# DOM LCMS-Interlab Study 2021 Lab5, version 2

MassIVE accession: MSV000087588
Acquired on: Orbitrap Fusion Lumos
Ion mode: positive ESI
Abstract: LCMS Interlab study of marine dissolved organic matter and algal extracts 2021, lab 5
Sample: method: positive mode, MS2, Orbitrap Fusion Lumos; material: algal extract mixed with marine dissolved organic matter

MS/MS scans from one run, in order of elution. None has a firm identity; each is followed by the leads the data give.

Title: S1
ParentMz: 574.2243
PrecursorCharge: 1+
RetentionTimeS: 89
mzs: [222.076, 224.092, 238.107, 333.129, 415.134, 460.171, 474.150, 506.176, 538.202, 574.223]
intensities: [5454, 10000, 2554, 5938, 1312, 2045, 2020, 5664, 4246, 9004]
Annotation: Candidate ion formulas, none certain: C24H36N3O13+ 0.44. Neutral losses: 2 H2O to 538.202.

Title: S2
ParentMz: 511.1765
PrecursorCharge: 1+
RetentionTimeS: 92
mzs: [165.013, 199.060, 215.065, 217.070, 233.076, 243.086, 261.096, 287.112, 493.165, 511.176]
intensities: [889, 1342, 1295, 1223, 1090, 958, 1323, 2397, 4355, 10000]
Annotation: Candidate ion formulas, none certain: C19H31N2O14+ 0.75; C21H36O10PS+ 0.09. If right, neutral C19H30N2O14, [M+H]+. Assuming C19H31N2O14+: peaks explained: 493.165 C19H29N2O13+, 287.112 C13H19O7+, 261.096 C11H17O7+, 243.086 C11H15O6+, 233.076 C8H13N2O6+, 217.070 C9H13O6+, 215.065 C8H11N2O5+, 199.060 C9H11O5+, 165.013 C3H5N2O6+. Neutral losses: H2O to 493.165.

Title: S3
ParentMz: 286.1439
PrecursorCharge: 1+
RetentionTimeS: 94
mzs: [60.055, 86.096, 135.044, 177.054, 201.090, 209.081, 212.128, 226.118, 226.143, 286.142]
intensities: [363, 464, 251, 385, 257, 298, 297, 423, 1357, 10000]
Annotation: Likely formula C17H19NO3 ([M+H]+, ion C17H20NO3+).

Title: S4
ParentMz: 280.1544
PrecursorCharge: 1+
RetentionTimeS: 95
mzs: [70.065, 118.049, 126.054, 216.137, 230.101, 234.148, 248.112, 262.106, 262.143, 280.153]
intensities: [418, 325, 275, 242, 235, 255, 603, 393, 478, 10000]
ann: ["C4H8N+", "C4H8NO3+", "C6H8NO2+", "C14H18NO+", null, "C14H20NO2+", null, null, "C15H20NO3+", "C15H22NO4+ (precursor)"]
Annotation: The ion is C15H22NO4+.

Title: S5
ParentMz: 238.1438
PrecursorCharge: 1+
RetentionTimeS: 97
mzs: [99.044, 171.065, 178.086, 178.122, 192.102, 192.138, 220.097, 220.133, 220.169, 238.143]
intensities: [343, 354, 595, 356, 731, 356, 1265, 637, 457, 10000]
ann: ["C5H7O2+", null, "C10H12NO2+", "C11H16NO+", "C11H14NO2+", "C12H18NO+", null, "C13H18NO2+", null, "C13H20NO3+ (precursor)"]
Annotation: Ion formula probably C13H20NO3+.

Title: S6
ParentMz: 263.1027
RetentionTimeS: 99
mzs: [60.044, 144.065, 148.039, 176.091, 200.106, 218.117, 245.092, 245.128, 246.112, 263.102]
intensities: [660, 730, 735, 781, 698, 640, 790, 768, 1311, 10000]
ann: ["C2H6NO+", "C6H10NO3+", "C8H6NO2+", null, null, null, "C13H13N2O3+", null, null, "C13H15N2O4+ (precursor)"]
Annotation: The ion is C13H15N2O4+. A better scan would help confirm this.

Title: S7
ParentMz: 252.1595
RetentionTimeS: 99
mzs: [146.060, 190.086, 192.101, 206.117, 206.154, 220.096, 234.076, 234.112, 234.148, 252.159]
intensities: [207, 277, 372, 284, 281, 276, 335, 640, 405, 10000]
ann: [null, "C11H12NO2+", "C11H14NO2+", "C12H16NO2+", "C13H20NO+", null, null, null, "C14H20NO2+", "C14H22NO3+ (precursor)"]
Annotation: Ion formula probably C14H22NO3+.

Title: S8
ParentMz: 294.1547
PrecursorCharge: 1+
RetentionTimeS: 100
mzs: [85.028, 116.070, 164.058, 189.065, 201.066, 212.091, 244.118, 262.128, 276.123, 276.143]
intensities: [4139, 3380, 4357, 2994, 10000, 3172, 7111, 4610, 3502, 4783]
ann: ["C4H5O2+", "C5H10NO2+", null, null, null, "C10H14NO4+", "C11H18NO5+", "C11H20NO6+", null, "C12H22NO6+"]
Annotation: Likely formula C12H23NO7 ([M+H]+, ion C12H24NO7+). Class: Organooxygen compounds. A better scan would help confirm this.

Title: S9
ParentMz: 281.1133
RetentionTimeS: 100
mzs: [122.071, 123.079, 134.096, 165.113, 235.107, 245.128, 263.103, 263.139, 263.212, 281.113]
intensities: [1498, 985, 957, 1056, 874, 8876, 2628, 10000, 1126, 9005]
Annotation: The ion is C13H17N2O5+. A better scan would help confirm this.

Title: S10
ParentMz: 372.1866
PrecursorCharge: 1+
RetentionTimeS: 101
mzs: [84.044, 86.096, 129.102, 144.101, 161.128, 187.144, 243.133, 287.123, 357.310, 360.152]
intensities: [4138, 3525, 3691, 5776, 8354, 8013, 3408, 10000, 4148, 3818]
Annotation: By mass alone: 161.128 C7H17N2O2+, 144.101 C7H14NO2+, 129.102 C6H13N2O+, 86.096 C5H12N+, 84.044 C4H6NO+. Commonly read as 86.096 (leucine or isoleucine immonium), 84.044 (glutamate or glutamine fragment), though other structures fit.

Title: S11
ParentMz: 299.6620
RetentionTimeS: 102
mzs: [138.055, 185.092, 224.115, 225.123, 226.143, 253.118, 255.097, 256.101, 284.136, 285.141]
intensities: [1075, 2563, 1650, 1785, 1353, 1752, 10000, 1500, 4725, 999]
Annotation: Unknown.

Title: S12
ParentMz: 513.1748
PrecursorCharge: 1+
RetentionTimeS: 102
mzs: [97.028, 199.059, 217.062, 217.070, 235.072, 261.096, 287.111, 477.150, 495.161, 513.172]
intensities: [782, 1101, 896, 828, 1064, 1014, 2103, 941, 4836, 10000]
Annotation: Candidate ion formulas, none certain: C22H34KO11+ 0.23. By mass alone: 97.028 C5H5O2+.

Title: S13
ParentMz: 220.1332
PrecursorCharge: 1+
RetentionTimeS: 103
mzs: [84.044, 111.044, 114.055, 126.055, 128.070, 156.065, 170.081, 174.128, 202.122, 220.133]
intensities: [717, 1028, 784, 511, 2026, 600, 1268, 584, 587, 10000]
ann: ["C4H6NO+", "C6H7O2+", "C5H8NO2+", "C6H8NO2+", "C6H10NO2+", null, null, "C12H16N+", "C13H16NO+", "C13H18NO2+ (precursor)"]
Annotation: Likely formula C13H17NO2 ([M+H]+, ion C13H18NO2+).

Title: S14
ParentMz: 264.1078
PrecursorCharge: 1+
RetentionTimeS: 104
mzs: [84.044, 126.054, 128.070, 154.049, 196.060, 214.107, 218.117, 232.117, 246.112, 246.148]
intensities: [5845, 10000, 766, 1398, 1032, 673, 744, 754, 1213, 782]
ann: ["C4H6NO+", "C6H8NO2+", "C6H10NO2+", "C7H8NO3+", "C9H10NO4+", null, null, null, null, null]
Annotation: Likely formula C10H17NO7 ([M+H]+, ion C10H18NO7+).

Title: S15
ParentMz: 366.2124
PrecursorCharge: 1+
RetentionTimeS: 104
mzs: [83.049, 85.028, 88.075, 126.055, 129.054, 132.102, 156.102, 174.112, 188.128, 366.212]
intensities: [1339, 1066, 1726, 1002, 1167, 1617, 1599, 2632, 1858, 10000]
ann: ["C5H7O+", "C4H5O2+", "C4H10NO+", "C6H8NO2+", "C6H9O3+", "C6H14NO2+", "C8H14NO2+", "C8H16NO3+", "C9H18NO3+", "C16H32NO8+ (precursor)"]
Annotation: Likely formula C16H31NO8 ([M+H]+, ion C16H32NO8+).

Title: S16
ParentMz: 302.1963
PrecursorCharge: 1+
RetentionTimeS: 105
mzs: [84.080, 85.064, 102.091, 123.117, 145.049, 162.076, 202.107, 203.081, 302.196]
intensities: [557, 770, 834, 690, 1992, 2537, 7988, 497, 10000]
ann: ["C5H10N+ tetrahydropyridinium (piperidine type)", "C5H9O+", "C5H12NO+", "C9H15+", "C6H9O4+ (piece *CCOC(=O)CCC(=O)O)", "C6H12NO4+", "C9H16NO4+", null, "C15H28NO5+ (precursor)"]
Annotation: [M+H]+ of C15H27NO5, probably CC1(C)CC(O)CC(C)(C)N1CCOC(=O)CCC(=O)O.
Candidates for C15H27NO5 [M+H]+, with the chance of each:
CC1(C)CC(O)CC(C)(C)N1CCOC(=O)CCC(=O)O 0.72
not listed 0.28

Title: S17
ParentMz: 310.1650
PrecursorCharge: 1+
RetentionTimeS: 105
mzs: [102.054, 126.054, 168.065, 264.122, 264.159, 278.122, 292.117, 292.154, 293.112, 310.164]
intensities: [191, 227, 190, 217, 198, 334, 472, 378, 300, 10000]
ann: ["C4H8NO2+", "C6H8NO2+", "C8H10NO3+", "C14H18NO4+", "C15H22NO3+", null, null, "C16H22NO4+", null, "C16H24NO5+ (precursor)"]
Annotation: Ion formula probably C16H24NO5+.

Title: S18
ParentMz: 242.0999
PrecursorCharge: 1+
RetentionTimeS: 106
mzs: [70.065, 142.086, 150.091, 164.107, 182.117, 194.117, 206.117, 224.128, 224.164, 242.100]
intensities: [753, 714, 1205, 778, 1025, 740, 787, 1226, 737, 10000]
ann: ["C4H8N+", "C7H12NO2+", "C9H12NO+", null, null, null, null, null, null, "C9H17NNaO5+ (precursor)"]
Annotation: Likely formula C9H17NO5 ([M+Na]+, ion C9H17NNaO5+). Class: Organooxygen compounds. This ion alone may not settle the call.

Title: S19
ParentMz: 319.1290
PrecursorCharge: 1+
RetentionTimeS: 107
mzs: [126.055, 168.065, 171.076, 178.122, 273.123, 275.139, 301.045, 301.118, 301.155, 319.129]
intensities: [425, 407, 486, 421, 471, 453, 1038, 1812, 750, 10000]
ann: ["C6H8NO2+", "C8H10NO3+", "C7H11N2O3+", "C11H16NO+", "C15H17N2O3+", "C15H19N2O3+", null, "C16H17N2O4+", null, "C16H19N2O5+ (precursor)"]
Annotation: Likely formula C16H18N2O5 ([M+H]+, ion C16H19N2O5+). A better scan would help confirm this.

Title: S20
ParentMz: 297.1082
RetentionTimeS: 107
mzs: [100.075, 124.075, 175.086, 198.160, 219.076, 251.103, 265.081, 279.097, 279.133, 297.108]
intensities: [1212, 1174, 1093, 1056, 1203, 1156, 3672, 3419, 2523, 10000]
ann: ["C5H10NO+", "C7H10NO+", "C10H11N2O+", null, "C11H11N2O3+", "C12H15N2O4+", "C12H13N2O5+", "C13H15N2O5+", null, "C13H17N2O6+ (precursor)"]
Annotation: Likely formula C13H16N2O6 ([M+H]+, ion C13H17N2O6+).

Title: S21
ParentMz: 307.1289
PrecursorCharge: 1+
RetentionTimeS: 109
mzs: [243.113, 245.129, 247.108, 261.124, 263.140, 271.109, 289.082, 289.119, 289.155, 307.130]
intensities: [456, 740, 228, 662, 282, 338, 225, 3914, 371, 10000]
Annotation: The ion is C15H19N2O5+.

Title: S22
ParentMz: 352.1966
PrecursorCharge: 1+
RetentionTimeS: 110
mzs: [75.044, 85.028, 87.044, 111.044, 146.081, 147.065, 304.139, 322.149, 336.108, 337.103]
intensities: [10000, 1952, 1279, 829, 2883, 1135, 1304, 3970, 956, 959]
ann: ["C3H7O2+", "C4H5O2+", "C4H7O2+", "C6H7O2+", null, "C6H11O4+", "C13H22NO7+", "C13H24NO8+", null, null]
Annotation: Ion formula probably C15H30NO8+.

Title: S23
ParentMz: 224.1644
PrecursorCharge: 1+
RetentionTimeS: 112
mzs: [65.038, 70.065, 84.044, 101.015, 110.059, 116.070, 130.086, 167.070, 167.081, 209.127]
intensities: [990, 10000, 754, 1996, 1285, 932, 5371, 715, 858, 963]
ann: ["C5H5+", "C4H8N+", "C4H6NO+", null, "C6H8NO+", "C5H10NO2+", "C6H12NO2+", null, null, null]
Annotation: Ion formula probably C13H22NO2+. The call may need more than this one scan.

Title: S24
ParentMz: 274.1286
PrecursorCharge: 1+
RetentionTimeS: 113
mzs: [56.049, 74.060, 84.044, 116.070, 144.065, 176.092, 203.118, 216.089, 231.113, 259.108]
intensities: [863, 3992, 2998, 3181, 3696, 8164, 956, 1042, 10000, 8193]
ann: ["C3H6N+", "C3H8NO+", "C4H6NO+", "C5H10NO2+", "C6H10NO3+", "C7H14NO4+", null, null, null, null]
Annotation: Ion formula probably C12H20NO6+.

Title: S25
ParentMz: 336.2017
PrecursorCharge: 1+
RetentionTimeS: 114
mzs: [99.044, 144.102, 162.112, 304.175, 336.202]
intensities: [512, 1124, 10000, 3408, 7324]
ann: ["C5H7O2+", "C7H14NO2+", "C7H16NO3+", "C14H26NO6+", "C15H30NO7+ (precursor)"]
Annotation: Likely formula C15H29NO7 ([M+H]+, ion C15H30NO7+).

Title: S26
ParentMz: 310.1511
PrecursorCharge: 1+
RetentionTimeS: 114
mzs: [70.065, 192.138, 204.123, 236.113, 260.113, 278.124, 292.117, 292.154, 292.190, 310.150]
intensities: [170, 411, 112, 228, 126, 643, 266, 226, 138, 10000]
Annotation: Reads as metal adduct ion.

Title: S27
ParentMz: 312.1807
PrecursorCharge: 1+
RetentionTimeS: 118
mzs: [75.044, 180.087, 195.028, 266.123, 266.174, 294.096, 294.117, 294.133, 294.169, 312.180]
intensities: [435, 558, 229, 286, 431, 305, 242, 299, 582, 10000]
ann: ["C3H7O2+", null, null, null, "C15H24NO3+", null, null, null, "C16H24NO4+", "C16H26NO5+ (precursor)"]
Annotation: Ion formula probably C16H26NO5+.

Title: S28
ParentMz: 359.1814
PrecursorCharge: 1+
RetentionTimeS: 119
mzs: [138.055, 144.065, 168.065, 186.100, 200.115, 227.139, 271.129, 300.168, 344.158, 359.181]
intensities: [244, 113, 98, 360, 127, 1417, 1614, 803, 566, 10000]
ann: ["C7H8NO2+", "C6H10NO3+", "C8H10NO3+", null, null, "C11H19N2O3+", "C12H19N2O5+", "C14H24N2O5+•", "C15H24N2O7+•", "C16H27N2O7+ (precursor)"]
Annotation: Likely formula C16H26N2O7 ([M+H]+, ion C16H27N2O7+).

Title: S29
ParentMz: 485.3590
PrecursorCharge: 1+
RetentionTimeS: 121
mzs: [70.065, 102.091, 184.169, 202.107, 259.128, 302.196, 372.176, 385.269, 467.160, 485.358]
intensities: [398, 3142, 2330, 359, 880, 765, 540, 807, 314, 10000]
ann: ["C4H8N+", "C5H12NO+", "C11H22NO+", "C9H16NO4+", "C11H19N2O5+", "C15H28NO5+", null, "C20H37N2O5+", null, "C26H49N2O6+ (precursor)"]
Annotation: Ion formula probably C26H49N2O6+.
Candidates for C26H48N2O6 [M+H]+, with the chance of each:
CC1(C)CC(OC(=O)CCC(=O)OC2CC(C)(C)N(CCO)C(C)(C)C2)CC(C)(C)N1CCO 0.20
CCON1C(C)(C)CC(OC(=O)CCC(=O)OC2CC(C)(C)N(OCC)C(C)(C)C2)CC1(C)C 0.07
CC(O)N1C(C)(C)CC(OC(=O)CCC(=O)OC2CC(C)(C)N(C(C)O)C(C)(C)C2)CC1(C)C 0.05
not listed 0.68

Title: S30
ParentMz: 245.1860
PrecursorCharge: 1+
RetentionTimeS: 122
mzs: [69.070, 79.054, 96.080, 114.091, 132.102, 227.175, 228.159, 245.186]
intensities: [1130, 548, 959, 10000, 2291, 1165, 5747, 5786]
ann: ["C5H9+", "C6H7+", "C6H10N+", "C6H12NO+ (piece *C(=O)CCCCCN)", "C6H14NO2+ (piece *NCCCCCC(=O)O)", "C12H23N2O2+", "C12H22NO3+", "C12H25N2O3+ (precursor)"]
Annotation: [M+H]+ of C12H24N2O3, probably N-(6-aminohexanoyl)-6-aminohexanoic acid, NCCCCCC(=O)NCCCCCC(=O)O. Class: Fatty Acyls.
Candidates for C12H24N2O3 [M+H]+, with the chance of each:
N-(6-aminohexanoyl)-6-aminohexanoic acid, NCCCCCC(=O)NCCCCCC(=O)O 0.74
not listed 0.26
